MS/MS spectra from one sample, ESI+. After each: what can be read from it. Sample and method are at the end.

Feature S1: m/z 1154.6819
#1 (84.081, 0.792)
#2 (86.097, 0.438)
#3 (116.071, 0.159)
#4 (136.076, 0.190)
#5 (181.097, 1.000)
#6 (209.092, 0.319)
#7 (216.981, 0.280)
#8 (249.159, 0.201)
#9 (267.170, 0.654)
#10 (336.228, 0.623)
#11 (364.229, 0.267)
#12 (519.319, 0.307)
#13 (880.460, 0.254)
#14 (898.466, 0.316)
Small ions: 116.071 C5H10NO2+, 86.097 C5H12N+, 84.081 C5H10N+. Commonly read as 86.097 (leucine or isoleucine immonium), 84.081 (lysine or pipecolate immonium), though other structures fit. Elutes at 564 s.

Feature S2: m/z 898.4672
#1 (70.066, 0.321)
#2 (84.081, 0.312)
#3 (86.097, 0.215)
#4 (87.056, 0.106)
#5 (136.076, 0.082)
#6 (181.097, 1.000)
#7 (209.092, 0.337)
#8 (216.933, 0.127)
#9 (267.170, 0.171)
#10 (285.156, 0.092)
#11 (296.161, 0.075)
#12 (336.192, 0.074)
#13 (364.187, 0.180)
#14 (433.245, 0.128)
Small ions: 136.076 C8H10NO+, 87.056 C3H7N2O+, 86.097 C5H12N+, 84.081 C5H10N+, 70.066 C4H8N+. Commonly read as 86.097 (leucine or isoleucine immonium), 84.081 (lysine or pipecolate immonium), 70.066 (proline immonium), though other structures fit. Elutes at 565 s.

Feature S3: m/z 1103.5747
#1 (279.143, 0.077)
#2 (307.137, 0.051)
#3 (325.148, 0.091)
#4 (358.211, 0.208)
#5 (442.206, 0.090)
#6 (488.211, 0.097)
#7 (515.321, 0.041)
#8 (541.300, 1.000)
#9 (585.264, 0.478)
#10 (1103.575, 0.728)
Composition C53H80N10NaO14+; not identified further. Another ion of the same compound would help confirm this. Some main peaks are unassigned, so the spectrum may be mixed. Elutes at 568 s.

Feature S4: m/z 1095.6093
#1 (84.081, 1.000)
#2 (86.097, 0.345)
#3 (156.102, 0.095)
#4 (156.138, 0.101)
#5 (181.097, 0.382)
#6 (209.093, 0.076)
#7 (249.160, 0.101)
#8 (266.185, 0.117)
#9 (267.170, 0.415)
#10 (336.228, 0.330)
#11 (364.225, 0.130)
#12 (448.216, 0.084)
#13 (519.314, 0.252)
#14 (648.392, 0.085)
Small ions: 156.102 C8H14NO2+, 86.097 C5H12N+, 84.081 C5H10N+. Commonly read as 86.097 (leucine or isoleucine immonium), 84.081 (lysine or pipecolate immonium), though other structures fit. Elutes at 595 s.

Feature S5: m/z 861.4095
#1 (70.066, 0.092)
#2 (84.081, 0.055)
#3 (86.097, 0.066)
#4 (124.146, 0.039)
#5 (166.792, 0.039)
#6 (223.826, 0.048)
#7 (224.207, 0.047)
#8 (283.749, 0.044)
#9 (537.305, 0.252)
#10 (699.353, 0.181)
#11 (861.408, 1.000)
Precursor loses C12H20O10 to 537.305. Small ions: 86.097 C5H12N+, 84.081 C5H10N+, 70.066 C4H8N+. Commonly read as 86.097 (leucine or isoleucine immonium), 84.081 (lysine or pipecolate immonium), 70.066 (proline immonium), though other structures fit. Elutes at 622 s.

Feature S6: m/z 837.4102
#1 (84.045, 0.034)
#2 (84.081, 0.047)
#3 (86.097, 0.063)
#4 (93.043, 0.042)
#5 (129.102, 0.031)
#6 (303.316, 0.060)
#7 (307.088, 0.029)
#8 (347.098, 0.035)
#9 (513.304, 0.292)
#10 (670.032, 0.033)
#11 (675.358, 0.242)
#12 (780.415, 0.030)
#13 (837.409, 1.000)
Precursor loses C6H10O5 to 675.358. Small ions: 86.097 C5H12N+, 84.081 C5H10N+. Commonly read as 86.097 (leucine or isoleucine immonium), 84.081 (lysine or pipecolate immonium), though other structures fit. Elutes at 629 s.

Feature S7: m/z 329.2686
#1 (67.055, 0.109) (C5H7+)
#2 (69.071, 0.120) (C5H9+)
#3 (81.071, 0.153) (C6H9+)
#4 (83.086, 0.139) (C6H11+)
#5 (93.070, 0.117) (C7H9+)
#6 (95.086, 0.117) (C7H11+)
#7 (97.066, 0.084) (C6H9O+)
#8 (97.101, 0.108) (C7H13+)
#9 (98.985, 1.000)
#10 (107.086, 0.110) (C8H11+)
#11 (121.102, 0.214) (C9H13+)
#12 (135.117, 0.206) (C10H15+)
#13 (219.094, 0.217)
#14 (219.211, 0.124) (C16H27+)
Best ion formula, uncertain: C19H37O4+. This spectrum alone may not be enough to confirm it. (p = 0.78). Elutes at 639 s.

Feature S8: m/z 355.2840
#1 (67.055, 0.561) (C5H7+)
#2 (69.071, 0.422) (C5H9+)
#3 (81.070, 0.928) (C6H9+)
#4 (83.086, 0.388) (C6H11+)
#5 (93.070, 0.260) (C7H9+)
#6 (95.086, 1.000) (C7H11+)
#7 (97.102, 0.245) (C7H13+)
#8 (107.086, 0.260) (C8H11+)
#9 (109.102, 0.520) (C8H13+)
#10 (121.101, 0.425) (C9H13+)
#11 (123.117, 0.345) (C9H15+)
#12 (161.132, 0.232) (C12H17+)
#13 (245.227, 0.460) (C18H29+)
#14 (263.237, 0.401)
Likely formula C21H38O4 ([M+H]+, ion C21H39O4+). (p = 0.97). Elutes at 645 s.

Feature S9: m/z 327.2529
#1 (67.055, 0.609) (C5H7+)
#2 (69.071, 0.424) (C5H9+)
#3 (81.070, 0.933) (C6H9+)
#4 (83.086, 0.272) (C6H11+)
#5 (93.071, 0.246) (C7H9+)
#6 (95.086, 1.000) (C7H11+)
#7 (109.102, 0.660) (C8H13+)
#8 (121.101, 0.491) (C9H13+)
#9 (123.117, 0.325) (C9H15+)
#10 (133.101, 0.335) (C10H13+)
#11 (135.117, 0.485) (C10H15+)
#12 (137.133, 0.244) (C10H17+)
#13 (217.195, 0.699) (C16H25+)
#14 (235.206, 0.382) (C16H27O+ loss of C3H8O3)
A weak lead: MG 16:2, C19H34O4, [M+H]+. (p = 0.68). Elutes at 662 s.

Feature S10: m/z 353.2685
#1 (67.055, 0.791) (C5H7+)
#2 (79.055, 0.321) (C6H7+)
#3 (81.070, 1.000) (C6H9+)
#4 (93.070, 0.570) (C7H9+)
#5 (95.086, 0.815) (C7H11+)
#6 (107.086, 0.489) (C8H11+)
#7 (109.102, 0.552) (C8H13+)
#8 (121.101, 0.505) (C9H13+)
#9 (123.117, 0.321) (C9H15+)
#10 (131.086, 0.264) (C10H11+)
#11 (135.117, 0.471) (C10H15+)
#12 (149.132, 0.337) (C11H17+)
#13 (173.133, 0.242) (C13H17+)
#14 (261.221, 0.921) (C18H29O+ loss of C3H8O3)
A weak lead: MG 18:3, C21H36O4, [M+H]+. (p = 0.57). Elutes at 676 s.

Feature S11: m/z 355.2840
#1 (67.055, 0.633) (C5H7+)
#2 (69.071, 0.422) (C5H9+)
#3 (81.070, 1.000) (C6H9+)
#4 (83.086, 0.398) (C6H11+)
#5 (95.086, 0.977) (C7H11+)
#6 (97.102, 0.291) (C7H13+)
#7 (107.086, 0.285) (C8H11+)
#8 (109.102, 0.635) (C8H13+)
#9 (121.101, 0.471) (C9H13+)
#10 (123.117, 0.386) (C9H15+)
#11 (135.117, 0.300) (C10H15+)
#12 (161.133, 0.279) (C12H17+)
#13 (245.226, 0.522) (C18H29+)
#14 (263.237, 0.418) (C18H31O+ loss of C3H8O3)
Likely formula C21H38O4 ([M+H]+, ion C21H39O4+). (p = 0.97). Elutes at 694 s.

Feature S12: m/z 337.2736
#1 (55.055, 0.302) (C4H7+)
#2 (57.034, 0.290) (C3H5O+)
#3 (67.055, 0.734) (C5H7+)
#4 (69.071, 0.514) (C5H9+)
#5 (81.070, 1.000) (C6H9+)
#6 (83.086, 0.406) (C6H11+)
#7 (93.070, 0.206) (C7H9+)
#8 (95.086, 0.961) (C7H11+)
#9 (97.102, 0.252) (C7H13+)
#10 (109.102, 0.545) (C8H13+)
#11 (121.101, 0.194) (C9H13+)
#12 (123.117, 0.224) (C9H15+)
#13 (263.237, 0.210)
#14 (337.274, 0.632) (C21H37O3+ (precursor))
Probably MG 18:2, C21H38O4, as [M+H-H2O]+. (p = 0.70). Elutes at 694 s.

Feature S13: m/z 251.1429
#1 (91.055, 0.242) (C7H7+)
#2 (105.070, 1.000) (C8H9+)
#3 (117.070, 0.077) (C9H9+)
#4 (129.070, 0.100) (C10H9+)
#5 (131.049, 0.165) (C9H7O+)
#6 (131.086, 0.091) (C10H11+)
#7 (145.065, 0.115) (C10H9O+)
#8 (145.101, 0.094) (C11H13+)
#9 (146.073, 0.245) (C10H10O+•)
#10 (155.085, 0.041)
#11 (205.100, 0.049)
#12 (218.109, 0.040)
#13 (233.132, 0.116) (C18H17+ loss of H2O)
#14 (251.143, 0.091) (C18H19O+ (precursor))
Likely formula C18H18O ([M+H]+, ion C18H19O+). (p = 0.71). Elutes at 702 s.

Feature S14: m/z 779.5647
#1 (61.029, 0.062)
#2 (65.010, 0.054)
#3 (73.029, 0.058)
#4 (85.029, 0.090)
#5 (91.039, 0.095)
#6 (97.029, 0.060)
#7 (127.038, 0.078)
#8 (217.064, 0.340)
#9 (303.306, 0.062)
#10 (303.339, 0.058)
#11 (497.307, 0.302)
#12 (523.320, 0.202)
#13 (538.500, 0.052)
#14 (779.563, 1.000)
Small ions: 97.029 C5H5O2+, 91.039 C3H7O3+, 85.029 C4H5O2+, 73.029 C3H5O2+, 61.029 C2H5O2+. Elutes at 713 s.

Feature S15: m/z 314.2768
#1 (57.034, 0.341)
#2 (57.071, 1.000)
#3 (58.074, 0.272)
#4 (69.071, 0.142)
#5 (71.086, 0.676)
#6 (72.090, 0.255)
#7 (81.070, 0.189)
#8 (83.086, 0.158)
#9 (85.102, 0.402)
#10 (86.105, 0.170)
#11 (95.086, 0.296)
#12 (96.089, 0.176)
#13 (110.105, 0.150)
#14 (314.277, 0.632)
Probably MG 16:0, C19H38O4, as [M+H-H2O]+. The selected precursor is its M+1 isotope peak. (p = 0.76). Elutes at 719 s.

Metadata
Species: Nostoc punctiforme PCC 73102
Mass spectrometer: Q Exactive HF
Extract: 80% methanol
Setting: shaking flask culture
Material: cell pellet
Title: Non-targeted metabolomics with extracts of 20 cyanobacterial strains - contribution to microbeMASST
Tags: Cyanobacteria, Non-targeted metabolomics
